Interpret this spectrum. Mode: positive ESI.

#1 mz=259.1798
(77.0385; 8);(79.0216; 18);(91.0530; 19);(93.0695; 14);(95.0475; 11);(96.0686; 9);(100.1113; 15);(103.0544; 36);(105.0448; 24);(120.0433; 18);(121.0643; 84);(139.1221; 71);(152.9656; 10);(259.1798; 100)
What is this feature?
Low-mass fragments fit 139.1221 C8H15N2+, 103.0544 C8H7+, 100.1113 C6H14N+, 93.0695 C7H9+, 77.0385 C6H5+. Ranked ion formulas (unconfirmed): C16H23N2O+ (78% of fragment height). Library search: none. Observed at 299 s.

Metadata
Acquired on: ESI-qQTOF Impact II
Run details: medium: A1 medium; run type: medium control
Dataset: Streptomyces sp. BRA-346 ChemicalElicitation
Keywords: Marine Bacteria, Chemical Elicitation, Epoxyketone peptides, Proteasome inhibitors, Metabolomics, NP3_MS_Workflow
MassIVE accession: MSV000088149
